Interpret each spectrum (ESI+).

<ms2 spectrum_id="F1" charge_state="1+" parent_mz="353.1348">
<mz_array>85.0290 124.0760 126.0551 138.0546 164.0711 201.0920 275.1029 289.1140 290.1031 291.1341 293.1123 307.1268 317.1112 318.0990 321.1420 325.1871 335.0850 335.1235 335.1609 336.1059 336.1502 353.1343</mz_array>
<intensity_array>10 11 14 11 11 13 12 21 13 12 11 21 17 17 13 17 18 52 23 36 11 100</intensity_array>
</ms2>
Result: Tentative composition C19H22NaO5+. Another ion of the same compound would help confirm this. RT 42 s.

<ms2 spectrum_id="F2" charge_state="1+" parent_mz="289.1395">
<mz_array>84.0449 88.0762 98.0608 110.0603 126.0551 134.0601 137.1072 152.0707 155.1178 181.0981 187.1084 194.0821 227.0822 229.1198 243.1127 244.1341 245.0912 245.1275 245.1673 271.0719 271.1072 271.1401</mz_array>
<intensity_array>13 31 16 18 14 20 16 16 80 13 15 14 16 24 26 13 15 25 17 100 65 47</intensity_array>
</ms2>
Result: Tentative composition C12H21N2O6+. Another ion of the same compound would help confirm this. (p = 0.78). RT 38 s.
Fragment ions: 84.0449: C4H6NO+; 88.0762: C4H10NO+; 98.0608: C5H8NO+ (C7H13NO5 lost); 110.0603: C6H8NO+ (C6H13NO5 lost); 126.0551: C6H8NO2+ (C6H13NO4 lost); 134.0601: C8H8NO+ (C4H13NO5 lost); 137.1072: C8H13N2+ (C4H8O6 lost); 152.0707: C8H10NO2+ (C4H11NO4 lost); 155.1178: C8H15N2O+ (C4H6O5 lost); 181.0981: C9H13N2O2+ (C3H8O4 lost); 187.1084: C8H15N2O3+ (C4H6O3 lost); 194.0821: C10H12NO3+ (C2H9NO3 lost); 229.1198: C10H17N2O4+ (C2H4O2 lost); 245.0912: C10H15NO6+•

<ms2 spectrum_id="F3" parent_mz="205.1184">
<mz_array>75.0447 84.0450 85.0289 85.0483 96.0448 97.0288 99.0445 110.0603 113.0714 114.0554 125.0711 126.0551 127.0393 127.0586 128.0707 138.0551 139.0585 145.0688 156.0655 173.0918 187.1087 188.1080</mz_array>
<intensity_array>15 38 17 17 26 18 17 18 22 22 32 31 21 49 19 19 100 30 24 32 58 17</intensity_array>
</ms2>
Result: The ion is C8H17N2O4+. (p = 0.95). RT 36 s.
Fragment ions: 75.0447: C3H7O2+ (C5H10N2O2 lost); 84.0450: C4H6NO+ (C4H11NO3 lost); 85.0289: C4H5O2+ (C4H12N2O2 lost); 96.0448: C5H6NO+ (C3H11NO3 lost); 97.0288: C5H5O2+ (C3H12N2O2 lost); 99.0445: C5H7O2+ (C3H10N2O2 lost); 110.0603: C6H8NO+ (C2H9NO3 lost); 113.0714: C5H9N2O+ (C3H8O3 lost); 114.0554: C5H8NO2+ (C3H9NO2 lost); 125.0711: C6H9N2O+ (C2H8O3 lost); 126.0551: C6H8NO2+ (C2H9NO2 lost); 127.0393: C6H7O3+ (C2H10N2O lost); 128.0707: C6H10NO2+ (C2H7NO2 lost); 138.0551: C7H8NO2+ (CH9NO2 lost); 156.0655: C7H10NO3+ (CH7NO lost); 187.1087: C8H15N2O3+ (H2O lost)

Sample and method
Source given for the study: environmental samples
MS platform: Q Exactive
Preparation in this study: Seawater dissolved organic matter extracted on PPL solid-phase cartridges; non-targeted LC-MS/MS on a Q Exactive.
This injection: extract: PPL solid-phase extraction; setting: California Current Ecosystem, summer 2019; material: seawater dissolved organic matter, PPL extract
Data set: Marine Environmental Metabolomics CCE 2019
